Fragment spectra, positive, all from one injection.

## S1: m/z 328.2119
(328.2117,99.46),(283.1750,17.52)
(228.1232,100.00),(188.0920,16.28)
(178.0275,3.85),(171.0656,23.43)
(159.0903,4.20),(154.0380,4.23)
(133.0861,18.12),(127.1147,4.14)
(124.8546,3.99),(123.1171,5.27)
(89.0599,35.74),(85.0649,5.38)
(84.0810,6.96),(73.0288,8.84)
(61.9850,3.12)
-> Tentative composition C17H30NO5+. (p = 0.53). Observed at 1.9 min.

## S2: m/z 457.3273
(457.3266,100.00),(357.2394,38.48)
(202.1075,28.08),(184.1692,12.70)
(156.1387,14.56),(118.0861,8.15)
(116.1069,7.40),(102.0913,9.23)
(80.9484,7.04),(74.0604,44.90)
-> Tentative composition C24H45N2O6+. (p = 0.64). Observed at 1.9 min.
Ranked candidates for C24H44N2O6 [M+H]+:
CC1(C)CC(O)CC(C)(C)N1OC(=O)CCCCC(=O)ON1C(C)(C)CC(O)CC1(C)C: 0.14
CCC(CC(=O)OC1CC(C)(C)N(O)C(C)(C)C1)C(=O)OC1CC(C)(C)N(O)C(C)(C)C1: 0.08
CC1(C)CC(OC(=O)CCCCC(=O)OC2CC(C)(C)N(O)C(C)(C)C2)CC(C)(C)N1O: 0.05
CCON1C(C)(C)CC(OC(=O)CCC(=O)OC2CC(C)(C)N(O)C(C)(C)C2)CC1(C)C: 0.05
something else: 0.68

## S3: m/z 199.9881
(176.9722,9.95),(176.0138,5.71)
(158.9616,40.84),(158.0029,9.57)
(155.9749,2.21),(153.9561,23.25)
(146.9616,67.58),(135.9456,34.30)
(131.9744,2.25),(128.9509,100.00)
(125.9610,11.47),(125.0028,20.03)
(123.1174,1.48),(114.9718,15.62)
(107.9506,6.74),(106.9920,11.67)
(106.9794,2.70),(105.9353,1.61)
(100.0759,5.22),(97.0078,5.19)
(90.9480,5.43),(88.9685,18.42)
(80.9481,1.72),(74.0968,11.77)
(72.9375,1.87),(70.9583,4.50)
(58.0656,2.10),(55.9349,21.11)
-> Likely inorganic or metal-containing ion. (p = 0.80). Observed at 1.8 min.

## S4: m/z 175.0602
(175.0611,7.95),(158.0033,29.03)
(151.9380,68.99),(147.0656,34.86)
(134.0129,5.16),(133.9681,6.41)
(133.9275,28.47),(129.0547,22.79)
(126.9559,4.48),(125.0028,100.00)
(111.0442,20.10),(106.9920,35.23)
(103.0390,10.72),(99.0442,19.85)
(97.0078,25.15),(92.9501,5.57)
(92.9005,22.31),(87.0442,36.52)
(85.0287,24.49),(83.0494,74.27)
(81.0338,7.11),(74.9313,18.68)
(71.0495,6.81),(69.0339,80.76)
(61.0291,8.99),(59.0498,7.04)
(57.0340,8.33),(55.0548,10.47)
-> Losses from the precursor: CO to 147.0656, CH2O2 to 129.0547, CH2O2 + H2O to 111.0442. Composition C7H11O5+; not identified further. (p = 0.99). Observed at 2.0 min.
Ranked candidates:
O=COC1COC2C(O)COC12 as [M+H]+: 0.29
O=COC(CO)C1OCC(O)C1O as [M+H-H2O]+: 0.06
[2-(3,4-dihydroxyoxolan-2-yl)-2-hydroxyethyl] formate, O=COCC(O)C1OCC(O)C1O as [M+H-H2O]+: 0.03
something else: 0.62

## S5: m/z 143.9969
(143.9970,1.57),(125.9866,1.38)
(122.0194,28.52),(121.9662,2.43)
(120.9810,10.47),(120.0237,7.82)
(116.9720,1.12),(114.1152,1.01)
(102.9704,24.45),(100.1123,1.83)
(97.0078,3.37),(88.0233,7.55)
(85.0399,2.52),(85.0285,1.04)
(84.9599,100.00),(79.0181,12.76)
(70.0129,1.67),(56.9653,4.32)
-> Likely inorganic or metal-containing ion. This scan alone may not settle the call. (p = 0.78). Observed at 1.8 min.

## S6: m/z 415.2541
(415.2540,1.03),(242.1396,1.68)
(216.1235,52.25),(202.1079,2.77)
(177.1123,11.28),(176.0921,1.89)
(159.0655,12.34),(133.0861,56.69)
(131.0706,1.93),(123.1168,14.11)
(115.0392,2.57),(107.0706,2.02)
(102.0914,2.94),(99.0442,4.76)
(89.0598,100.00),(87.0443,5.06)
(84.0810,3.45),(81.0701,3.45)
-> Likely Nonaethylene glycol, OCCOCCOCCOCCOCCOCCOCCOCCOCCO (C18H38O10, [M+H]+). (p = 0.86). Observed at 1.9 min.
Ranked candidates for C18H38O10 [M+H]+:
Nonaethylene glycol, OCCOCCOCCOCCOCCOCCOCCOCCOCCO: 0.86
something else: 0.14

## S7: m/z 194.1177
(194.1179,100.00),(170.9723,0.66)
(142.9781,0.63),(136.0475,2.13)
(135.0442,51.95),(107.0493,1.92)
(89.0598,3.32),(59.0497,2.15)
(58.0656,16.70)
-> Losses from the precursor: C3H9N to 135.0442. Ion C11H16NO2+, likely [M]+ of C11H16NO2; structure open. (p = 0.88). Observed at 1.8 min.
Ranked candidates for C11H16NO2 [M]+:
(4-carboxyphenyl)methyl-trimethylazanium, C[N+](C)(C)Cc1ccc(C(=O)O)cc1: 0.57
(3-carboxyphenyl)methyl-trimethylazanium, C[N+](C)(C)Cc1cccc(C(=O)O)c1: 0.06
something else: 0.37

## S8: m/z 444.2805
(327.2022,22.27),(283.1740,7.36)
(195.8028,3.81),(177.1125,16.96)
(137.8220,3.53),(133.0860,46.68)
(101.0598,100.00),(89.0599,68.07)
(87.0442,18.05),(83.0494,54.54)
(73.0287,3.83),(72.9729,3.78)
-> Ion C19H42NO10+, likely [M+NH4]+ of C19H38O10; structure open. (p = 0.81). Observed at 1.9 min.

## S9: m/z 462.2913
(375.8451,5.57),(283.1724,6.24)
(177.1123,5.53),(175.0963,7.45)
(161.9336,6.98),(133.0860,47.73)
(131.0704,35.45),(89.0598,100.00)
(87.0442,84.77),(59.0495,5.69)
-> [M+NH4]+ of C19H40O11; a weak lead is OCCOCCOCCOCCOCCOCCOCCOCCOCCOCO or something close to it. (p = 0.51). Observed at 1.9 min.

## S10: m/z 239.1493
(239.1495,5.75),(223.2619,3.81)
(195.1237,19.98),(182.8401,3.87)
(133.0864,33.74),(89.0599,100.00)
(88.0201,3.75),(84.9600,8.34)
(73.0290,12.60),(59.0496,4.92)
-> Likely pentaethylene glycol, OCCOCCOCCOCCOCCO (C10H22O6, [M+H]+). (p = 0.86). Observed at 1.8 min.
Ranked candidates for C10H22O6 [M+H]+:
pentaethylene glycol, OCCOCCOCCOCCOCCO: 0.86
something else: 0.14

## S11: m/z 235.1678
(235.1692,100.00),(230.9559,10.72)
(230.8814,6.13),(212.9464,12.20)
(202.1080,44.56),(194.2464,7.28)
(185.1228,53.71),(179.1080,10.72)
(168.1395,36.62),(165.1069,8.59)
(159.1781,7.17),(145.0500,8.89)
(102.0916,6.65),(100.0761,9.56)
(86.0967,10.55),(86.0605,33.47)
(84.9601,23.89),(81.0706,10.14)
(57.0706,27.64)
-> By mass alone: 86.0967 C5H12N+, 81.0706 C6H9+, 57.0706 C4H9+. Often a marker: 86.0967 (leucine or isoleucine immonium); isomers are possible. Observed at 1.8 min.

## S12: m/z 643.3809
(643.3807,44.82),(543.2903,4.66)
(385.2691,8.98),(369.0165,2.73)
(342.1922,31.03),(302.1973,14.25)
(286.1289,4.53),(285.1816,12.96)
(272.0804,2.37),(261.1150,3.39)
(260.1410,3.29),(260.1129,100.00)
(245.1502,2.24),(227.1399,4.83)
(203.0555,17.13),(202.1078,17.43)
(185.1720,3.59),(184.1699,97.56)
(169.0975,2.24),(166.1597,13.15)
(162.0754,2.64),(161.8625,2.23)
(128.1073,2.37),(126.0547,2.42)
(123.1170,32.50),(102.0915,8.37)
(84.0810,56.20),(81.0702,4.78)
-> By mass alone: 166.1597 C11H20N+, 123.1170 C9H15+, 102.0915 C5H12NO+, 84.0810 C5H10N+. Often a marker: 84.0810 (lysine or pipecolate immonium); isomers are possible. Ranked ion formulas (unconfirmed): C32H55N2O11+ 0.23. Observed at 1.8 min.

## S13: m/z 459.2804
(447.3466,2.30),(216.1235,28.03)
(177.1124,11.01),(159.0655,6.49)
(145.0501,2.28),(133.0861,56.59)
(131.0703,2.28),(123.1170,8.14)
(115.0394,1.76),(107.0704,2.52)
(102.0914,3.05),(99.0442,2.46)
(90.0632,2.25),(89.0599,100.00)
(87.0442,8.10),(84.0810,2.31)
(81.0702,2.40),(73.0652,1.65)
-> [M+H]+ of C20H42O11; best candidate, uncertain: decaethylene glycol, OCCOCCOCCOCCOCCOCCOCCOCCOCCOCCO. (p = 0.64). Observed at 2.0 min.
Ranked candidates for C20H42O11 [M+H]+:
decaethylene glycol, OCCOCCOCCOCCOCCOCCOCCOCCOCCOCCO: 0.64
something else: 0.36

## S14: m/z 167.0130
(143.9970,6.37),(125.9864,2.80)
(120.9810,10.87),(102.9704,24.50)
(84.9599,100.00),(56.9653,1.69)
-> Likely inorganic or metal-containing ion. (p = 0.80). Observed at 1.9 min.

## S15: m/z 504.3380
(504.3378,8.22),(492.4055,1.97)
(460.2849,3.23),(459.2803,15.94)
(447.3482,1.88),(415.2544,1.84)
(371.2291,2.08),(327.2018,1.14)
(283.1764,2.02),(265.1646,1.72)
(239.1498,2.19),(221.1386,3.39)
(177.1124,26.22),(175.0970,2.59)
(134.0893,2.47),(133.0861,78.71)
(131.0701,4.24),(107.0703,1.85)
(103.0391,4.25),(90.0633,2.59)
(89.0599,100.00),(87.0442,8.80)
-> Losses from the precursor: C2H7N to 459.2803. [M+NH4]+ of C22H46O11; best candidate, uncertain: CCOCCOCCOCCOCCOCCOCCOCCOCCOCCOCCO. (p = 0.64). Observed at 2.0 min.
Ranked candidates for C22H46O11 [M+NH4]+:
CCOCCOCCOCCOCCOCCOCCOCCOCCOCCOCCO: 0.64
OCCOCCOCCOCCOCCCCOCCOCCOCCOCCOCCO: 0.03
something else: 0.33

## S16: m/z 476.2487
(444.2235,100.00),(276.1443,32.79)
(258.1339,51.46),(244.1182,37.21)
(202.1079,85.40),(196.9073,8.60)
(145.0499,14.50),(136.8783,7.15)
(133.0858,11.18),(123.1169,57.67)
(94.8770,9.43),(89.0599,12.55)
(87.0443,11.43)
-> Losses from the precursor: CH4O to 444.2235. Tentative composition C22H38NO10+. (p = 0.53). Observed at 1.8 min.

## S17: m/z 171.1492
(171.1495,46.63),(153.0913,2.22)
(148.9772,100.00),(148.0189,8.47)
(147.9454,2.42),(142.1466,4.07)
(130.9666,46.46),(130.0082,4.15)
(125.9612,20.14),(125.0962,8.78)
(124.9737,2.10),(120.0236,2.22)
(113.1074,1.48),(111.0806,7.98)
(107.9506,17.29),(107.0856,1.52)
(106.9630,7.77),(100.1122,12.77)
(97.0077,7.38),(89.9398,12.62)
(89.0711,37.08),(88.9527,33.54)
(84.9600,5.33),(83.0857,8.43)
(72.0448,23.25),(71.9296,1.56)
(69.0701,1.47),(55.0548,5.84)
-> Tentative composition C9H19N2O+. Much of the strong signal is not assigned to this ion. Observed at 1.9 min.

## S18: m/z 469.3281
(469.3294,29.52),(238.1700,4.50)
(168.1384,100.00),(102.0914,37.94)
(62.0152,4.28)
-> Tentative composition C28H46NaO4+. Another ion of the same compound would help confirm this. Much of the strong signal is not assigned to this ion. Observed at 1.9 min.

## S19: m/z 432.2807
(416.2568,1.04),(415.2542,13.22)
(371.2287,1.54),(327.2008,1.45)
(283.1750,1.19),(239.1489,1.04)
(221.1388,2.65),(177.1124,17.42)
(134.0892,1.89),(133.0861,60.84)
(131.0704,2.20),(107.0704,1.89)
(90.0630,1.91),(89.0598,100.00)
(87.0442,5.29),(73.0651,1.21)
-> Losses from the precursor: NH3 to 415.2542. Likely Nonaethylene glycol, OCCOCCOCCOCCOCCOCCOCCOCCOCCO (C18H38O10, [M+NH4]+). (p = 0.88). Observed at 1.9 min.
Ranked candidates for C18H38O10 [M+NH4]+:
Nonaethylene glycol, OCCOCCOCCOCCOCCOCCOCCOCCOCCO: 0.88
something else: 0.12

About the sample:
Acquired on: Q Exactive
Method: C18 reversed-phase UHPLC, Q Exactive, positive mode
Run type: blank
Project: EMP 500 Metabolomics
Repository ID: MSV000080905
